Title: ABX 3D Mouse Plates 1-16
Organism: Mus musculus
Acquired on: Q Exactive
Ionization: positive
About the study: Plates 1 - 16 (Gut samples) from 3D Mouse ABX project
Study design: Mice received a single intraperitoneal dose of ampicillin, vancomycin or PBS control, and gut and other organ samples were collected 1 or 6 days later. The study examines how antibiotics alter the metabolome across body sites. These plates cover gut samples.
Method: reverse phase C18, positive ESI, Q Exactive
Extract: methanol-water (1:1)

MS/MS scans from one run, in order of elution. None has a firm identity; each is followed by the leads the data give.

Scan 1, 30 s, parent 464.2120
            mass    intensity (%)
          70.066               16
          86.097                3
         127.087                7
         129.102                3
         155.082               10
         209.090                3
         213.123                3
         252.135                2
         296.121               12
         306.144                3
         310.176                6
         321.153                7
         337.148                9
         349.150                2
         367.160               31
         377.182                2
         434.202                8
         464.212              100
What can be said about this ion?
C19H31N5NaO7+; most likely C19H31N5O7 as [M+Na]+. No structure assigned. Class: Polypeptides. Confidence 0.89.
Peak formulas, by exact mass: m/z 70.066 C4H8N+ | m/z 86.097 C5H12N+ | m/z 127.087 C6H11N2O+ | m/z 129.102 C6H13N2O+ | m/z 155.082 C7H11N2O2+ | m/z 209.090 C8H14N2NaO3+ | m/z 213.123 C10H17N2O3+ | m/z 252.135 C12H18N3O3+ | m/z 310.176 C15H24N3O4+ (loss of C4H7N2NaO3) | m/z 321.153 C13H22N4NaO4+ (loss of C6H9NO3) | m/z 337.148 C13H22N4NaO5+ (loss of C6H9NO2) | m/z 349.150 C14H22N4NaO5+ (loss of C5H9NO2) | m/z 367.160 C14H24N4NaO6+ (loss of C5H7NO) | m/z 377.182 C18H25N4O5+ (loss of CH6NNaO2) | m/z 434.202 C18H29N5NaO6+ (loss of CH2O) | m/z 464.212 precursor
Possible structures for C19H31N5O7 [M+Na]+ (probability): CC(NC(=O)C1CCCN1C(=O)C(C)NC(=O)C(N)CO)C(=O)N1CCCC1C(=O)O (in silico): 21% | other: 79%

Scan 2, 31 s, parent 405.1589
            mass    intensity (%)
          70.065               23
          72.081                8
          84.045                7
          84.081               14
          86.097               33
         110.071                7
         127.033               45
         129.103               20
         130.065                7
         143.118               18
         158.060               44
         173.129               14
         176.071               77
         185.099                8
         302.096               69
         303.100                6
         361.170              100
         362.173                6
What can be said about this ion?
Mass differences fit CO2 to 361.170. Formula candidates: C19H25N4O4S+ (95% of fragment height). If right, neutral C19H24N4O4S, [M+H]+. Assuming C19H25N4O4S+: fragment formulas: 361.170 C18H25N4O2S+, 302.096 C15H16N3O2S+, 185.099 C10H17OS+, 176.071 C10H10NO2+, 173.129 C8H17N2O2+, 158.060 C10H8NO+, 143.118 C7H15N2O+, 130.065 C9H8N+, 129.103 C6H13N2O+, 127.033 C5H7N2S+, 110.071 C5H8N3+, 86.097 C5H12N+, 84.081 C5H10N+, 84.045 C4H6NO+, 72.081 C4H10N+, 70.065 C4H8N+. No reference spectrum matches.

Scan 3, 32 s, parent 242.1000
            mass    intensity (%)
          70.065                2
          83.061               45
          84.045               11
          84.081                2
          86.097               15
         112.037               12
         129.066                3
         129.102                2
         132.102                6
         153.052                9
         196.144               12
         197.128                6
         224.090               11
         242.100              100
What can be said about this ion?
Composition C9H17NNaO5+; not identified further. Confidence 0.99.
Peak formulas, by exact mass: m/z 70.065 C4H8N+ (loss of C5H9NaO5) | m/z 84.045 C4H6NO+ (loss of C5H11NaO4) | m/z 84.081 C5H10N+ (loss of C4H7NaO5) | m/z 86.097 C5H12N+ (loss of C4H5NaO5) | m/z 112.037 C3H7NNaO2+ (loss of C6H10O3) | m/z 132.102 C6H14NO2+ (loss of C3H3NaO3) | m/z 153.052 C6H10NaO3+ (loss of C3H7NO2) | m/z 224.090 C9H15NNaO4+ (loss of H2O) | m/z 242.100 precursor

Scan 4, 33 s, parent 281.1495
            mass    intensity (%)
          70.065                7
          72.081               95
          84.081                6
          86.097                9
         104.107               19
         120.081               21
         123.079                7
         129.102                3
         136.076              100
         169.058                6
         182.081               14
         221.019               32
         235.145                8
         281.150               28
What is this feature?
Likely Val-Tyr, CC(C)C(N)C(=O)NC(Cc1ccc(O)cc1)C(=O)O or a close isomer (C14H20N2O4, [M+H]+). Class: Carboxylic acids and derivatives. Confidence 0.83.
Peak formulas, by exact mass: m/z 70.065 C4H8N+ | m/z 72.081 C4H10N+ | m/z 84.081 C5H10N+ (loss of C9H11NO4) | m/z 86.097 C5H12N+ (loss of C9H9NO4) | m/z 104.107 C5H14NO+ (loss of C9H7NO3) | m/z 120.081 C8H10N+ (loss of C6H11NO4) | m/z 136.076 C8H10NO+ (loss of C6H11NO3) | m/z 182.081 C9H12NO3+ (loss of C5H9NO) | m/z 235.145 C13H19N2O2+ (loss of CH2O2) | m/z 281.150 precursor
Possible structures for C14H20N2O4 [M+H]+ (probability): Val-Tyr, CC(C)C(N)C(=O)NC(Cc1ccc(O)cc1)C(=O)O: 83% | other: 17%

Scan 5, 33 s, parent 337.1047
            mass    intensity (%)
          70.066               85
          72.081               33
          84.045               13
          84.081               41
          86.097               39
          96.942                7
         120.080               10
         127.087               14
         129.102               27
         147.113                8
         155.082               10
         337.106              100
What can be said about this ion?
Low-mass fragments fit 155.082 C7H11N2O2+, 147.113 C6H15N2O2+, 129.102 C6H13N2O+, 127.087 C6H11N2O+, 86.097 C5H12N+, 84.081 C5H10N+, 84.045 C4H6NO+, 72.081 C4H10N+, 70.066 C4H8N+. Commonly read as 86.097 (leucine or isoleucine immonium), 84.081 (lysine or pipecolate immonium), 84.045 (glutamate or glutamine fragment), though other structures fit. Formula candidates: C16H13N6O3+ (84% of fragment height). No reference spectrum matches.

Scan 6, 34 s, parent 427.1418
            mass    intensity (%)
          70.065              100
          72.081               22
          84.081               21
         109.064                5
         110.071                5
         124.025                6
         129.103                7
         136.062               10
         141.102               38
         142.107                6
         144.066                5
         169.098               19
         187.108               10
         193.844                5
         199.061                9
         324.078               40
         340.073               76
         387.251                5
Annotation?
Low-mass fragments fit 144.066 C6H10NO3+, 141.102 C7H13N2O+, 129.103 C6H13N2O+, 110.071 C5H8N3+, 84.081 C5H10N+, 72.081 C4H10N+, 70.065 C4H8N+. Commonly read as 84.081 (lysine or pipecolate immonium), 70.065 (proline immonium), though other structures fit. Formula: undetermined. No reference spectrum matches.

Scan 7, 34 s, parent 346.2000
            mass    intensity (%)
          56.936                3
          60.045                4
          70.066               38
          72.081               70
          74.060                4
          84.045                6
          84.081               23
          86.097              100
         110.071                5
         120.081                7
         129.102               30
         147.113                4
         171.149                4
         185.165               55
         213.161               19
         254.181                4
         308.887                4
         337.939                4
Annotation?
Low-mass fragments fit 129.102 C6H13N2O+, 120.081 C8H10N+, 110.071 C5H8N3+, 86.097 C5H12N+, 84.081 C5H10N+, 84.045 C4H6NO+, 72.081 C4H10N+, 70.066 C4H8N+. Commonly read as 86.097 (leucine or isoleucine immonium), 84.081 (lysine or pipecolate immonium), 70.066 (proline immonium), though other structures fit. Formula: undetermined. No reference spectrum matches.

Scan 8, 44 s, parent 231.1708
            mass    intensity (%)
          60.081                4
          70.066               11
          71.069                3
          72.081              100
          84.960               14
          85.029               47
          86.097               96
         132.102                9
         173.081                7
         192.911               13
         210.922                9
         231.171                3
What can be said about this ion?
C11H23N2O3+; most likely C11H22N2O3 as [M+H]+. No structure assigned. Class: Carboxylic acids and derivatives. Confidence 0.99.
Peak formulas, by exact mass: m/z 60.081 C3H10N+ (loss of C8H13NO3) | m/z 70.066 C4H8N+ (loss of C7H15NO3) | m/z 72.081 C4H10N+ (loss of C7H13NO3) | m/z 85.029 C4H5O2+ (loss of C7H18N2O) | m/z 86.097 C5H12N+ (loss of C6H11NO3) | m/z 132.102 C6H14NO2+ (loss of C5H9NO) | m/z 231.171 precursor
Possible structures for C11H22N2O3 [M+H]+ (probability): Valylleucine, CC(C)CC(NC(=O)C(N)C(C)C)C(=O)O: 18% | ValylIsoleucine, CCC(C)C(NC(=O)C(N)C(C)C)C(=O)O: 8% | other: 74%

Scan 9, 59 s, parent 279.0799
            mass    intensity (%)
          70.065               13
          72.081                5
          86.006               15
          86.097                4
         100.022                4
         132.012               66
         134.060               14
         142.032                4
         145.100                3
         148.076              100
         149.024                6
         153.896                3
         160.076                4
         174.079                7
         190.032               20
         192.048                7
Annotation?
Tentatively O=C(O)C1CSC(Cc2c[nH]c3ccc(O)cc23)N1 (C13H14N2O3S, [M+H]+). Confidence 0.69.
Peak formulas, by exact mass: m/z 70.065 C4H8N+ | m/z 72.081 C4H10N+ | m/z 86.006 C3H4NS+ (loss of C10H11NO3) | m/z 132.012 C4H6NO2S+ (loss of C9H9NO) | m/z 134.060 C8H8NO+ (loss of C5H7NO2S) | m/z 148.076 C9H10NO+ (loss of C4H5NO2S) | m/z 149.024 C8H5O3+ (loss of C5H10N2S) | m/z 190.032 C10H8NOS+ (loss of C3H7NO2) | m/z 192.048 C10H10NOS+ (loss of C3H5NO2)
Possible structures for C13H14N2O3S [M+H]+ (probability): O=C(O)C1CSC(Cc2c[nH]c3ccc(O)cc23)N1: 69% | other: 31%

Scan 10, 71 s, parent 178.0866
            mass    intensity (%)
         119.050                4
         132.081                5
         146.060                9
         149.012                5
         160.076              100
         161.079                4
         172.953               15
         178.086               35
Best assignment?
Likely 5-Hydroxytryptophol, OCCc1c[nH]c2ccc(O)cc12 (C10H11NO2, [M+H]+). Class: Indoles and derivatives. Confidence 0.80.
Peak formulas, by exact mass: m/z 119.050 C8H7O+ (loss of C2H5NO) | m/z 132.081 C9H10N+ (loss of CH2O2) | m/z 146.060 C9H8NO+ (loss of CH4O) | m/z 160.076 C10H10NO+ (loss of H2O) | m/z 178.086 precursor
Possible structures for C10H11NO2 [M+H]+ (probability): 5-Hydroxytryptophol, OCCc1c[nH]c2ccc(O)cc12: 80% | other: 20%

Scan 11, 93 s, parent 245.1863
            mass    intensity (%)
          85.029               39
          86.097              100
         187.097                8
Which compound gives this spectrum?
[M+H]+ of C12H24N2O3; a weak lead is Leucylleucine, CC(C)CC(N)C(=O)NC(CC(C)C)C(=O)O or something close to it. Class: Carboxylic acids and derivatives. Confidence 0.55.
Peak formulas, by exact mass: m/z 85.029 C4H5O2+ (loss of C8H20N2O) | m/z 86.097 C5H12N+ (loss of C7H13NO3)
Possible structures for C12H24N2O3 [M+H]+ (probability): Leucylleucine, CC(C)CC(N)C(=O)NC(CC(C)C)C(=O)O: 55% | H-Leu-Ile-OH, CCC(C)C(NC(=O)C(N)CC(C)C)C(=O)O: 5% | H-Ile-Leu-OH, CCC(C)C(N)C(=O)NC(CC(C)C)C(=O)O: 4% | Isoleucylisoleucine, CCC(C)C(N)C(=O)NC(C(=O)O)C(C)CC: 3% | other: 33%

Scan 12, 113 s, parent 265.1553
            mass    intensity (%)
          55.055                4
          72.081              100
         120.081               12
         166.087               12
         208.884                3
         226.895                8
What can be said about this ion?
Likely Valylphenylalanine, CC(C)C(N)C(=O)NC(Cc1ccccc1)C(=O)O or a close isomer (C14H20N2O3, [M+H]+). Class: Carboxylic acids and derivatives. Confidence 0.76.
Peak formulas, by exact mass: m/z 55.055 C4H7+ | m/z 72.081 C4H10N+ (loss of C10H11NO3) | m/z 120.081 C8H10N+ (loss of C6H11NO3) | m/z 166.087 C9H12NO2+ (loss of C5H9NO)
Possible structures for C14H20N2O3 [M+H]+ (probability): Valylphenylalanine, CC(C)C(N)C(=O)NC(Cc1ccccc1)C(=O)O: 76% | other: 24%

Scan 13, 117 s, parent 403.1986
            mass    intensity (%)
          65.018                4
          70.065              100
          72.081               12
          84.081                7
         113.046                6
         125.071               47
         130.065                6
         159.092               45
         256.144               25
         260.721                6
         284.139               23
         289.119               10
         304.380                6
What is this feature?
[M+H]+ of C20H26N4O5; a weak lead is CC(O)C(NC(=O)C(Cc1c[nH]c2ccccc12)NC(=O)C1CCCN1)C(=O)O or something close to it. Confidence 0.65.
Peak formulas, by exact mass: m/z 70.065 C4H8N+ | m/z 72.081 C4H10N+ | m/z 84.081 C5H10N+ | m/z 125.071 C6H9N2O+ | m/z 130.065 C9H8N+ | m/z 159.092 C10H11N2+ | m/z 256.144 C15H18N3O+ (loss of C5H9NO4) | m/z 284.139 C16H18N3O2+ (loss of C4H9NO3) | m/z 289.119 C15H17N2O4+ (loss of C5H10N2O)
Possible structures for C20H26N4O5 [M+H]+ (probability): CC(O)C(NC(=O)C(Cc1c[nH]c2ccccc12)NC(=O)C1CCCN1)C(=O)O: 65% | other: 35%

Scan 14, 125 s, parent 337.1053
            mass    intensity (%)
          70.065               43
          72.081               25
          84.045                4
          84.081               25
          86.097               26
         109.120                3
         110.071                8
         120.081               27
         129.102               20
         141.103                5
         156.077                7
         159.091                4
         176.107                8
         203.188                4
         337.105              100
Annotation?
Low-mass fragments fit 156.077 C6H10N3O2+, 129.102 C6H13N2O+, 120.081 C8H10N+, 110.071 C5H8N3+, 86.097 C5H12N+, 84.081 C5H10N+, 84.045 C4H6NO+, 72.081 C4H10N+, 70.065 C4H8N+. Commonly read as 120.081 (phenylalanine immonium), 110.071 (histidine immonium), 86.097 (leucine or isoleucine immonium), though other structures fit. Formula: undetermined. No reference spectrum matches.

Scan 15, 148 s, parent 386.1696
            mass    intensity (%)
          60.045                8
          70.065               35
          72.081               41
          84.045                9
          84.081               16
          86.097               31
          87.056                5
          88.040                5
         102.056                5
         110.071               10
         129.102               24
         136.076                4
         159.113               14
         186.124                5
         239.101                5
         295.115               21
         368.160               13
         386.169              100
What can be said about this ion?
Mass differences fit H2O to 368.160. Low-mass fragments fit 159.113 C7H15N2O2+, 136.076 C8H10NO+, 129.102 C6H13N2O+, 110.071 C5H8N3+, 102.056 C4H8NO2+, 88.040 C3H6NO2+, 87.056 C3H7N2O+, 86.097 C5H12N+, 84.081 C5H10N+, 84.045 C4H6NO+, 72.081 C4H10N+, 70.065 C4H8N+, 60.045 C2H6NO+. Commonly read as 110.071 (histidine immonium), 86.097 (leucine or isoleucine immonium), 84.081 (lysine or pipecolate immonium), though other structures fit. Formula: undetermined. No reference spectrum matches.

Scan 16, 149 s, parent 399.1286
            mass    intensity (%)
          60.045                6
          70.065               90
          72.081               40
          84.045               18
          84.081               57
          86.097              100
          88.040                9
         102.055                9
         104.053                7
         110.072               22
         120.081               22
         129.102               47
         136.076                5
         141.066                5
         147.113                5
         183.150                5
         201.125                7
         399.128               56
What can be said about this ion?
Likely Riboflavin, Cc1cc2nc3c(=O)[nH]c(=O)nc-3n(CC(O)C(O)C(O)CO)c2cc1C (C17H20N4O6, [M+Na]+). Class: Pteridines and derivatives. Confidence 0.80.
Peak formulas, by exact mass: m/z 60.045 C2H6NO+ | m/z 70.065 C4H8N+ | m/z 72.081 C4H10N+ | m/z 84.045 C4H6NO+ | m/z 84.081 C5H10N+ | m/z 86.097 C5H12N+ | m/z 88.040 C3H6NO2+ | m/z 102.055 C4H8NO2+ | m/z 110.072 C5H8N3+ | m/z 120.081 C8H10N+ | m/z 129.102 C6H13N2O+ | m/z 136.076 C8H10NO+ | m/z 141.066 C6H9N2O2+ | m/z 147.113 C6H15N2O2+ | m/z 399.128 precursor
Possible structures for C17H20N4O6 [M+Na]+ (probability): Riboflavin, Cc1cc2nc3c(=O)[nH]c(=O)nc-3n(CC(O)C(O)C(O)CO)c2cc1C: 80% | other: 20%

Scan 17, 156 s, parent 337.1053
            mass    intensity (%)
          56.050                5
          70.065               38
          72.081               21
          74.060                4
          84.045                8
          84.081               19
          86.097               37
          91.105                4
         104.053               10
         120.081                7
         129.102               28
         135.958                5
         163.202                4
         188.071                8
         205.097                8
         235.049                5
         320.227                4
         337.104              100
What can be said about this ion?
Low-mass fragments fit 129.102 C6H13N2O+, 120.081 C8H10N+, 86.097 C5H12N+, 84.081 C5H10N+, 84.045 C4H6NO+, 74.060 C3H8NO+, 72.081 C4H10N+, 70.065 C4H8N+, 56.050 C3H6N+. Commonly read as 120.081 (phenylalanine immonium), 86.097 (leucine or isoleucine immonium), 84.081 (lysine or pipecolate immonium), though other structures fit. Formula candidates: C12H21N2O7S+ (85% of fragment height). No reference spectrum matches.

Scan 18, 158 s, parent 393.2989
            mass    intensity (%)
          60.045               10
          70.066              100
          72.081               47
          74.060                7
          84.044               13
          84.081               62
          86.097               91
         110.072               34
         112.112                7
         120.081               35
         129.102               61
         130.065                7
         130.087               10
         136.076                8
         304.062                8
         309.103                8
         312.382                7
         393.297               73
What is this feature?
Low-mass fragments fit 136.076 C8H10NO+, 130.087 C6H12NO2+, 130.065 C9H8N+, 129.102 C6H13N2O+, 120.081 C8H10N+, 112.112 C7H14N+, 110.072 C5H8N3+, 86.097 C5H12N+, 84.081 C5H10N+, 84.044 C4H6NO+, 74.060 C3H8NO+, 72.081 C4H10N+, 70.066 C4H8N+, 60.045 C2H6NO+. Commonly read as 120.081 (phenylalanine immonium), 110.072 (histidine immonium), 86.097 (leucine or isoleucine immonium), though other structures fit. Formula: undetermined. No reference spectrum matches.

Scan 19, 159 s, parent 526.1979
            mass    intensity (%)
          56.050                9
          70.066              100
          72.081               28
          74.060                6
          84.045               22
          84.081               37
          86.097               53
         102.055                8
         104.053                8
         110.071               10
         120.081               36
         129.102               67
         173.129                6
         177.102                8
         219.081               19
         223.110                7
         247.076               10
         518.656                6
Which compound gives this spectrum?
Low-mass fragments fit 173.129 C8H17N2O2+, 129.102 C6H13N2O+, 120.081 C8H10N+, 110.071 C5H8N3+, 102.055 C4H8NO2+, 86.097 C5H12N+, 84.081 C5H10N+, 84.045 C4H6NO+, 74.060 C3H8NO+, 72.081 C4H10N+, 70.066 C4H8N+, 56.050 C3H6N+. Commonly read as 120.081 (phenylalanine immonium), 86.097 (leucine or isoleucine immonium), 84.081 (lysine or pipecolate immonium), though other structures fit. Formula candidates: C30H28N3O6+ (88% of fragment height). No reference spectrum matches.

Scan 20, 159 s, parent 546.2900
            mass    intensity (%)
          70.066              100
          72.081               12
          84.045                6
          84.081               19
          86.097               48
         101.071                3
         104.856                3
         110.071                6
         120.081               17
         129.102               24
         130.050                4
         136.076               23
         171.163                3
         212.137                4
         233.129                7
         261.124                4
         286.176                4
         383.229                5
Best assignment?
Best ion formula, uncertain: C22H40N7O9+. This scan alone may not settle the call. Confidence 0.53.
Peak formulas, by exact mass: m/z 70.066 C4H8N+ | m/z 72.081 C4H10N+ | m/z 84.045 C4H6NO+ | m/z 84.081 C5H10N+ | m/z 86.097 C5H12N+ | m/z 110.071 C5H8N3+ | m/z 120.081 C8H10N+ | m/z 129.102 C6H13N2O+ | m/z 136.076 C8H10NO+ | m/z 233.129 C13H17N2O2+ | m/z 261.124 C14H17N2O3+

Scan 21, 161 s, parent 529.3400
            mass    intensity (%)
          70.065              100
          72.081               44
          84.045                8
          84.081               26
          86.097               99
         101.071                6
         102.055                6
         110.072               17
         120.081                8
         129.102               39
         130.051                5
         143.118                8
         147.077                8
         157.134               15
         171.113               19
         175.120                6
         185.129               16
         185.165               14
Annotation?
Low-mass fragments fit 171.113 C8H15N2O2+, 157.134 C8H17N2O+, 147.077 C5H11N2O3+, 143.118 C7H15N2O+, 130.051 C5H8NO3+, 129.102 C6H13N2O+, 120.081 C8H10N+, 110.072 C5H8N3+, 102.055 C4H8NO2+, 101.071 C4H9N2O+, 86.097 C5H12N+, 84.081 C5H10N+, 84.045 C4H6NO+, 72.081 C4H10N+, 70.065 C4H8N+. Commonly read as 110.072 (histidine immonium), 86.097 (leucine or isoleucine immonium), 84.081 (lysine or pipecolate immonium), though other structures fit. Formula: undetermined. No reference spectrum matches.

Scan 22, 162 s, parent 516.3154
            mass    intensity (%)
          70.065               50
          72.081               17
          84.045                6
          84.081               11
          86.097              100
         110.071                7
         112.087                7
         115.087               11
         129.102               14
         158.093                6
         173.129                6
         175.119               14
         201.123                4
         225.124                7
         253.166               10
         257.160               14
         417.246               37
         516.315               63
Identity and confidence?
C22H42N7O7+; most likely C22H41N7O7 as [M+H]+. No structure assigned. Confidence 0.82.
Peak formulas, by exact mass: m/z 70.065 C4H8N+ | m/z 72.081 C4H10N+ | m/z 84.045 C4H6NO+ | m/z 84.081 C5H10N+ | m/z 86.097 C5H12N+ | m/z 110.071 C5H8N3+ | m/z 112.087 C5H10N3+ | m/z 115.087 C5H11N2O+ | m/z 129.102 C6H13N2O+ | m/z 158.093 C6H12N3O2+ | m/z 173.129 C8H17N2O2+ | m/z 175.119 C6H15N4O2+ | m/z 225.124 C11H17N2O3+ | m/z 253.166 C12H21N4O2+ | m/z 257.160 C9H19N7O2+• | m/z 417.246 C17H33N6O6+ (loss of C5H9NO) | m/z 516.315 precursor

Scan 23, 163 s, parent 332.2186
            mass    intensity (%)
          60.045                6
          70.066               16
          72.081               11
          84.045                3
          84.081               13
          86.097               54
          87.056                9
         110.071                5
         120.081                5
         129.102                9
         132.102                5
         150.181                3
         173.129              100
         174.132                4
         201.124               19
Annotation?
[M+H]+ of C15H29N3O5; a weak lead is Ser-Ile-Leu, CCC(C)C(NC(=O)C(N)CO)C(=O)NC(CC(C)C)C(=O)O or something close to it. Class: Carboxylic acids and derivatives. Confidence 0.51.
Peak formulas, by exact mass: m/z 60.045 C2H6NO+ | m/z 70.066 C4H8N+ | m/z 72.081 C4H10N+ | m/z 84.081 C5H10N+ | m/z 86.097 C5H12N+ | m/z 87.056 C3H7N2O+ | m/z 110.071 C5H8N3+ | m/z 120.081 C8H10N+ | m/z 129.102 C6H13N2O+ | m/z 132.102 C6H14NO2+ | m/z 173.129 C8H17N2O2+ (loss of C7H13NO3) | m/z 201.124 C9H17N2O3+ (loss of C6H13NO2)
Possible structures for C15H29N3O5 [M+H]+ (probability): Ser-Ile-Ile, CCC(C)C(NC(=O)C(NC(=O)C(N)CO)C(C)CC)C(=O)O: 16% | Ser-Ile-Leu, CCC(C)C(NC(=O)C(N)CO)C(=O)NC(CC(C)C)C(=O)O: 10% | Ser-Leu-Leu, CC(C)CC(NC(=O)C(CC(C)C)NC(=O)C(N)CO)C(=O)O: 4% | Ser-Leu-Ile, CCC(C)C(NC(=O)C(CC(C)C)NC(=O)C(N)CO)C(=O)O: 4% | other: 66%

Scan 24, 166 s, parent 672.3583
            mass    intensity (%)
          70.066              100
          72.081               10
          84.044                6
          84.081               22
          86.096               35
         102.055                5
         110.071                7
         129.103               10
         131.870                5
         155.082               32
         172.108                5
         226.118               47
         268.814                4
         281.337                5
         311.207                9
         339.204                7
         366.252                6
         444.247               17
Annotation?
Best ion formula, uncertain: C29H50N7O11+. Confidence 0.62.
Peak formulas, by exact mass: m/z 70.066 C4H8N+ | m/z 72.081 C4H10N+ | m/z 84.044 C4H6NO+ | m/z 84.081 C5H10N+ | m/z 86.096 C5H12N+ | m/z 102.055 C4H8NO2+ | m/z 110.071 C5H8N3+ | m/z 129.103 C6H13N2O+ | m/z 155.082 C7H11N2O2+ | m/z 172.108 C7H14N3O2+ | m/z 226.118 C10H16N3O3+ | m/z 339.204 C16H27N4O4+ | m/z 444.247 C19H34N5O7+

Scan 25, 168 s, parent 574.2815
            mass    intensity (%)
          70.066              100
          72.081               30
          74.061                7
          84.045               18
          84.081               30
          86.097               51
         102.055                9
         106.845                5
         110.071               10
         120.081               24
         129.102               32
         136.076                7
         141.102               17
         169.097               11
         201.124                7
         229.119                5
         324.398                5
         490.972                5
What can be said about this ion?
Best ion formula, uncertain: C23H40N7O10+. This scan alone may not settle the call. Confidence 0.71.
Peak formulas, by exact mass: m/z 70.066 C4H8N+ | m/z 72.081 C4H10N+ | m/z 74.061 C3H8NO+ | m/z 84.045 C4H6NO+ | m/z 84.081 C5H10N+ | m/z 86.097 C5H12N+ | m/z 102.055 C4H8NO2+ | m/z 110.071 C5H8N3+ | m/z 120.081 C8H10N+ | m/z 129.102 C6H13N2O+ | m/z 136.076 C8H10NO+ | m/z 141.102 C7H13N2O+ | m/z 169.097 C8H13N2O2+ | m/z 201.124 C9H17N2O3+ | m/z 229.119 C10H17N2O4+
